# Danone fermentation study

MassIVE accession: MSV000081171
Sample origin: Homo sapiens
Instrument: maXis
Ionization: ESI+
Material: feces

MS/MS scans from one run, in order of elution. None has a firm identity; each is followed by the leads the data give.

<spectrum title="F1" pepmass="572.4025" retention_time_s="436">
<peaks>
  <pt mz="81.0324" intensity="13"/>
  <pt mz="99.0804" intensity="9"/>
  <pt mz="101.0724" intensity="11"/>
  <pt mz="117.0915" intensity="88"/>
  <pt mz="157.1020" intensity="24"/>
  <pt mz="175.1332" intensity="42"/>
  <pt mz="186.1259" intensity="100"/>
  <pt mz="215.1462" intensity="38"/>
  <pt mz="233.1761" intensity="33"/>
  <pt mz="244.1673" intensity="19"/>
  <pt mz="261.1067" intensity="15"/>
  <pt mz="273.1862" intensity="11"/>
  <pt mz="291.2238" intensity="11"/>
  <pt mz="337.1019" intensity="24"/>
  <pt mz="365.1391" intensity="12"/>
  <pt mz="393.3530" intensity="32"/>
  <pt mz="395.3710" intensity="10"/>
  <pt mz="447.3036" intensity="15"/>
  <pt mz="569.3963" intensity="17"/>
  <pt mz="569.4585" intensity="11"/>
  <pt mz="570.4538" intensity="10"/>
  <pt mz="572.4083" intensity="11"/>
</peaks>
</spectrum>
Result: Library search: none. Formula: undetermined. Small ions: 117.0915 C6H13O2+, 99.0804 C6H11O+.

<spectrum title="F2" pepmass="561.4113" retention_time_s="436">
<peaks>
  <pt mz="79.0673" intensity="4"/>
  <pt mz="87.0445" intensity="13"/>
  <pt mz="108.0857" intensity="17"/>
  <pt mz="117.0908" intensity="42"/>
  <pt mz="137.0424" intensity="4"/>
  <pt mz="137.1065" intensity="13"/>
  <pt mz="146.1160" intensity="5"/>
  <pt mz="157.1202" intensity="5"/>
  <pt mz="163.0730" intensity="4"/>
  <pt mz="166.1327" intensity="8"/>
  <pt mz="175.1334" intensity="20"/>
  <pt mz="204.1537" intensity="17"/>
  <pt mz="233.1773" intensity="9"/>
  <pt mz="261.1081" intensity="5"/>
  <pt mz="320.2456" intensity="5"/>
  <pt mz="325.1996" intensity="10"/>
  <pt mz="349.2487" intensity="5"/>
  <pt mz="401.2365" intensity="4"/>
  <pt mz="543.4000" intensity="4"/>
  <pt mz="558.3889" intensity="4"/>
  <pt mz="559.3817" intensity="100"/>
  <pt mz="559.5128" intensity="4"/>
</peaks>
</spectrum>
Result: Best ion formula, uncertain: C34H57O6+. A better scan would help confirm this. Some main peaks are unassigned, so the spectrum may be mixed.

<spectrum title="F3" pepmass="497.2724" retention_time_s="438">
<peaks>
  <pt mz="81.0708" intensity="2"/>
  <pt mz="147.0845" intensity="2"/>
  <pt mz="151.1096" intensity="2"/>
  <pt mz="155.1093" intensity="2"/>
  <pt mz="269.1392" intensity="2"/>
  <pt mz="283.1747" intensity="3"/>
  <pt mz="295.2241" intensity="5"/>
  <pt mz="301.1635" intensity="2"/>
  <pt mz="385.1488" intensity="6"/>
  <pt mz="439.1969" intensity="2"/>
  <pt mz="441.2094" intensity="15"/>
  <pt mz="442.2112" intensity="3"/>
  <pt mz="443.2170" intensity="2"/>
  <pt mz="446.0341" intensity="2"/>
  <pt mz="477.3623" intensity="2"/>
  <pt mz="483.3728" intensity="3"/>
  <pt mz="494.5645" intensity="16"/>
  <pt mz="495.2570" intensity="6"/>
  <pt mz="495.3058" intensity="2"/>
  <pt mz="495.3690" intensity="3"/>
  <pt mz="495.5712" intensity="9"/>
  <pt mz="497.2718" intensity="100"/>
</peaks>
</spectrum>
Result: Best ion formula, uncertain: C28H42NaO4S+. A better scan would help confirm this.

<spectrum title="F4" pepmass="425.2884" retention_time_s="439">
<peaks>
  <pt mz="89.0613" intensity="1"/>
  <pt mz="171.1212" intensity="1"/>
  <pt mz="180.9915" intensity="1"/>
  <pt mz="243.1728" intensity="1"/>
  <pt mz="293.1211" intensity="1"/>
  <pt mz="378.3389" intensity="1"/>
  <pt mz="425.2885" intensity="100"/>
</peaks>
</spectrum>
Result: Best ion formula, uncertain: C22H42NaO6+. A better scan would help confirm this.

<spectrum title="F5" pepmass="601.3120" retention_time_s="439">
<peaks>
  <pt mz="159.0206" intensity="1"/>
  <pt mz="177.0322" intensity="1"/>
  <pt mz="179.0695" intensity="6" ion="C10H11O3+"/>
  <pt mz="180.0720" intensity="1"/>
  <pt mz="231.0387" intensity="1"/>
  <pt mz="241.0251" intensity="1"/>
  <pt mz="259.0357" intensity="6"/>
  <pt mz="260.0344" intensity="1"/>
  <pt mz="315.0981" intensity="22"/>
  <pt mz="316.1006" intensity="3"/>
  <pt mz="365.1359" intensity="1"/>
  <pt mz="443.1798" intensity="1" ion="C19H33NaO8P+ loss of C9H18O2"/>
  <pt mz="471.1763" intensity="4" ion="C20H33NaO9P+ loss of C8H18O"/>
  <pt mz="472.1793" intensity="2"/>
  <pt mz="499.2433" intensity="5"/>
  <pt mz="500.2429" intensity="2"/>
  <pt mz="501.2584" intensity="3"/>
  <pt mz="527.2380" intensity="8" ion="C24H41NaO9P+ loss of C4H10O"/>
  <pt mz="528.2435" intensity="2"/>
  <pt mz="545.2513" intensity="9"/>
  <pt mz="546.2535" intensity="2"/>
  <pt mz="601.3132" intensity="100" ion="C28H51NaO10P+ precursor"/>
</peaks>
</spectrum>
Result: C28H51NaO10P+; most likely C28H51O10P as [M+Na]+. No structure assigned.

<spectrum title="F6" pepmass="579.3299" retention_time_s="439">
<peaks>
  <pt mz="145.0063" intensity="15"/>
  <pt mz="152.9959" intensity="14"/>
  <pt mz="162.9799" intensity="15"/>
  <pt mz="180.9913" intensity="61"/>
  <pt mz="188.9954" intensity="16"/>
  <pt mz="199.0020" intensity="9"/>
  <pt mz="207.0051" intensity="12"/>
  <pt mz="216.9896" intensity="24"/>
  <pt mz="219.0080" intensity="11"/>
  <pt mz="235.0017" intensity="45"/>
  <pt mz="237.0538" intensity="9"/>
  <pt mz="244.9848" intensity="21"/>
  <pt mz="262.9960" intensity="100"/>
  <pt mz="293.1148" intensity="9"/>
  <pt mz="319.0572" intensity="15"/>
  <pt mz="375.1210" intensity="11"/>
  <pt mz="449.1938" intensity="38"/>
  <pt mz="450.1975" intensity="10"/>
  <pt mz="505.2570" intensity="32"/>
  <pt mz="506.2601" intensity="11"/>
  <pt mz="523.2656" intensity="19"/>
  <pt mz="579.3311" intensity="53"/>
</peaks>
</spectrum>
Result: Best ion formula, uncertain: C28H52O10P+.

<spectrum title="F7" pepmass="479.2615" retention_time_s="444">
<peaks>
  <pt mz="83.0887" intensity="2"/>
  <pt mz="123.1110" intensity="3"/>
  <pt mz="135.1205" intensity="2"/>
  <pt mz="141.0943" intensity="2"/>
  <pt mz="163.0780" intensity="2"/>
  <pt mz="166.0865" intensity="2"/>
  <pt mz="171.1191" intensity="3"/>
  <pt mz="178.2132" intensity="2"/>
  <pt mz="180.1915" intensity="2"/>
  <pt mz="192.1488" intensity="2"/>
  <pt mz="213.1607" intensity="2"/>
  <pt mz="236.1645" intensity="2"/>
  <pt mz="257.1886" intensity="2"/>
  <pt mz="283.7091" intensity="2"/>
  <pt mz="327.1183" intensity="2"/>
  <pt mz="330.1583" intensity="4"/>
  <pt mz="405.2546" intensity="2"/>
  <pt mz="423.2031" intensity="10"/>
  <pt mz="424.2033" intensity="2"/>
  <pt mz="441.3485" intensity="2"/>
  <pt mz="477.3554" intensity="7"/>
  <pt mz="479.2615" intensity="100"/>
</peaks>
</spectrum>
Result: Best ion formula, uncertain: C24H40NaO8+.

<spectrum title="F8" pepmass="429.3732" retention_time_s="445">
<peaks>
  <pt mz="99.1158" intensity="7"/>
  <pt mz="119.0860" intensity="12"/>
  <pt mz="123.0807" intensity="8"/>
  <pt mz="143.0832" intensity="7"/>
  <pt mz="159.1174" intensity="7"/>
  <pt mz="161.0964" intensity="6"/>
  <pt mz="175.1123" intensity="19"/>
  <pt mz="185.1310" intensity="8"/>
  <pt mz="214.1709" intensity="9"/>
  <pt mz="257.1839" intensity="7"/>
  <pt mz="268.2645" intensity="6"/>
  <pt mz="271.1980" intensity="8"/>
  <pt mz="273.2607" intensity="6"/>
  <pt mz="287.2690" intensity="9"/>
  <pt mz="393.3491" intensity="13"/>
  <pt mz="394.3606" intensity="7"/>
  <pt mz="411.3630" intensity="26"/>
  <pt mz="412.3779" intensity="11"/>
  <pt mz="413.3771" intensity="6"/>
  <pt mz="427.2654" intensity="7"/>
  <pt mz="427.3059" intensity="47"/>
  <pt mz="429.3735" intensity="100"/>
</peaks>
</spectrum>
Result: Best ion formula, uncertain: C29H49O2+.

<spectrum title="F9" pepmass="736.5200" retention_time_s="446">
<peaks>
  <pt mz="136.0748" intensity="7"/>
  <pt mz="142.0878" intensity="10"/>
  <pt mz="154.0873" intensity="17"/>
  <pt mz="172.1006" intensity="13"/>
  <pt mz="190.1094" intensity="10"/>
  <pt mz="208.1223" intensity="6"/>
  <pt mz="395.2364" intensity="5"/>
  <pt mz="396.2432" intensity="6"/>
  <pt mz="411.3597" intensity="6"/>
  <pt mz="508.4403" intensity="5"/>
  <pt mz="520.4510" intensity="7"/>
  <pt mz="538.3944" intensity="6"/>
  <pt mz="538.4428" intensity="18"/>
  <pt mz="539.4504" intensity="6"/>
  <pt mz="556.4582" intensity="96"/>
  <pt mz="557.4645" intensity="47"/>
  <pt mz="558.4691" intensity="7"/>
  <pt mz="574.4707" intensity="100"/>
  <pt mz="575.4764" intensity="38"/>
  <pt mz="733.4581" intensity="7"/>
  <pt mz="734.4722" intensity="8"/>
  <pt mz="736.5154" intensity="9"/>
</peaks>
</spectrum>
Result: Best ion formula, uncertain: C36H75NNaO12+. This ion alone may not settle the call.

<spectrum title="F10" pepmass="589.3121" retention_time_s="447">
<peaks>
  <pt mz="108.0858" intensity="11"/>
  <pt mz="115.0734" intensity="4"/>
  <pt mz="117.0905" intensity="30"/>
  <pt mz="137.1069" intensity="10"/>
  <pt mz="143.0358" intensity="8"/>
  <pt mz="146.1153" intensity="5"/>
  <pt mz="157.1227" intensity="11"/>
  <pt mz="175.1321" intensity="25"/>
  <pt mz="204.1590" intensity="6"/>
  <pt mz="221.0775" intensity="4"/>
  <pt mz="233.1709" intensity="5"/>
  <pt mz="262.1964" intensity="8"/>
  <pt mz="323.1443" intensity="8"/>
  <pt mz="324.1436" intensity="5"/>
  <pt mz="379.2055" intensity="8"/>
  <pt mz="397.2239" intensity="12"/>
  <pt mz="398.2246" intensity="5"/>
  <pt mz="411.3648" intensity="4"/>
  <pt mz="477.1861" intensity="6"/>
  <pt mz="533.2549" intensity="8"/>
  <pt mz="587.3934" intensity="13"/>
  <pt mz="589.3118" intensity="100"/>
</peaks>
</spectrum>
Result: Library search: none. Formula: undetermined. Small ions: 157.1227 C9H17O2+, 137.1069 C8H13N2+.

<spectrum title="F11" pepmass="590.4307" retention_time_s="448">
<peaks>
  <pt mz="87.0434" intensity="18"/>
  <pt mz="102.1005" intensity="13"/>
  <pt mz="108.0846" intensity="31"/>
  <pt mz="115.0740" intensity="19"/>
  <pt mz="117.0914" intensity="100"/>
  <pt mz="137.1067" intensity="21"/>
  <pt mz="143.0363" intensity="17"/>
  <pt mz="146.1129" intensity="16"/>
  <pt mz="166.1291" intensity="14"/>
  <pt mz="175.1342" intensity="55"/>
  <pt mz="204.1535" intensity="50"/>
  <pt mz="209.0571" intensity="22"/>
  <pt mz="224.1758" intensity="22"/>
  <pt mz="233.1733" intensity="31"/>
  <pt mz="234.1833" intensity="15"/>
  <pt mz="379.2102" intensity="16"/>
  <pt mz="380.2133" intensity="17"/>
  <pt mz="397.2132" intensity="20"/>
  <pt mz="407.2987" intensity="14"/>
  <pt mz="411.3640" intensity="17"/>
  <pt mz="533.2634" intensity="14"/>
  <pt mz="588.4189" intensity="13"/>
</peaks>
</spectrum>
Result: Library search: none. Formula: undetermined. Small ions: 137.1067 C8H13N2+, 117.0914 C6H13O2+, 87.0434 C4H7O2+.

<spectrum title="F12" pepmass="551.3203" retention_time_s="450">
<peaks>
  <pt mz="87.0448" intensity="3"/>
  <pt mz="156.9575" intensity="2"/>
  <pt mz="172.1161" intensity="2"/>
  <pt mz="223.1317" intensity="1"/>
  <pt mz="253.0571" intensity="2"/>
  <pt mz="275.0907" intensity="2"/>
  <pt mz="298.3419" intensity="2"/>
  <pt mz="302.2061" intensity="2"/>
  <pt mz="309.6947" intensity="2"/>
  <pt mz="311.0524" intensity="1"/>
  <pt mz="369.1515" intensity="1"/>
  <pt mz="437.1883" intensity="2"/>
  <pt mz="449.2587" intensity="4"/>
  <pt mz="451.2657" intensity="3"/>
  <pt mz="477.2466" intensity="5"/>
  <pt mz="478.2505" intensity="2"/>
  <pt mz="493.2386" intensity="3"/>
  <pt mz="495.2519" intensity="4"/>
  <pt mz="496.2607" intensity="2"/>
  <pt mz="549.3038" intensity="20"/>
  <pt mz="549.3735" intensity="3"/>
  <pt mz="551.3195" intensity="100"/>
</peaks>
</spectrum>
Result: Best ion formula, uncertain: C28H48NaO9+. This ion alone may not settle the call.

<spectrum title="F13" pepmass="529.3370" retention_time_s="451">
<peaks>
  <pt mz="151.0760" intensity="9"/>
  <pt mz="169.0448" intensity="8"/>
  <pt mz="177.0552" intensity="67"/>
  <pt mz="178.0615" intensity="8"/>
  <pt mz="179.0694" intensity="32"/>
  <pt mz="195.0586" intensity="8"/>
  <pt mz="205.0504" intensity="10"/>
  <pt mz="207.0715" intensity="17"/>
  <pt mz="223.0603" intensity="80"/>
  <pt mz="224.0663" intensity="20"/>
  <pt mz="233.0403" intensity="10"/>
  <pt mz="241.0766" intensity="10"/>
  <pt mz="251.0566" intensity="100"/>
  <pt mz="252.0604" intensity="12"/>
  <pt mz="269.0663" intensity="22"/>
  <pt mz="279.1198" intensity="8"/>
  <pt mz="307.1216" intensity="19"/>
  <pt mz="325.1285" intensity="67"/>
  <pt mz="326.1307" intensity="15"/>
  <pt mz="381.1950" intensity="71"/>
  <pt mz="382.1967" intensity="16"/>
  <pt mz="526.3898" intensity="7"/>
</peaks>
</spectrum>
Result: Best ion formula, uncertain: C28H49O9+.

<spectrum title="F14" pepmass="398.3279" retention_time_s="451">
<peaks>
  <pt mz="81.0692" intensity="7" ion="C6H9+"/>
  <pt mz="98.0614" intensity="8"/>
  <pt mz="99.0429" intensity="8"/>
  <pt mz="124.0783" intensity="5"/>
  <pt mz="133.1019" intensity="5" ion="C10H13+"/>
  <pt mz="140.0727" intensity="16"/>
  <pt mz="149.1288" intensity="3"/>
  <pt mz="151.1501" intensity="3"/>
  <pt mz="154.0906" intensity="4"/>
  <pt mz="205.1965" intensity="3"/>
  <pt mz="260.7325" intensity="4"/>
  <pt mz="264.2722" intensity="5"/>
  <pt mz="273.1871" intensity="3"/>
  <pt mz="350.2671" intensity="4"/>
  <pt mz="350.3029" intensity="4" ion="C22H40NO2+ loss of CH4O2"/>
  <pt mz="351.3113" intensity="3"/>
  <pt mz="362.3094" intensity="4"/>
  <pt mz="380.3162" intensity="100" ion="C23H42NO3+ loss of H2O"/>
  <pt mz="381.3191" intensity="20"/>
  <pt mz="396.2304" intensity="3"/>
  <pt mz="396.3737" intensity="4"/>
  <pt mz="398.3255" intensity="60" ion="C23H44NO4+ precursor"/>
</peaks>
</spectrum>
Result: The ion is C23H44NO4+. A better scan would help confirm this.

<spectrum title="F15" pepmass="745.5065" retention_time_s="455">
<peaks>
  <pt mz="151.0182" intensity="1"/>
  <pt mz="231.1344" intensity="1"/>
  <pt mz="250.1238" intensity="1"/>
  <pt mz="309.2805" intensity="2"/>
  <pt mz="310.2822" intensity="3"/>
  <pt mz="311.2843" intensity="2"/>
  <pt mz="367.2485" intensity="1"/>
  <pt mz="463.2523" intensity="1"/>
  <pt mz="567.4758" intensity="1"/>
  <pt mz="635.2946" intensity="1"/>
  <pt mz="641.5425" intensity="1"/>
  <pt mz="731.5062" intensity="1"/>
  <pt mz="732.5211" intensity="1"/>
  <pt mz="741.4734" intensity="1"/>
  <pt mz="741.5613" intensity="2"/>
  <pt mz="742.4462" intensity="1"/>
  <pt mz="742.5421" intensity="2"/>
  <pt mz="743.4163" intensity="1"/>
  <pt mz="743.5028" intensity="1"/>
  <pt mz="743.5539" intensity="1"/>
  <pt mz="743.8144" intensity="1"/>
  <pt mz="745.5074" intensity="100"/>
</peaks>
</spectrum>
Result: Best ion formula, uncertain: C38H74NaO12+. A better scan would help confirm this.
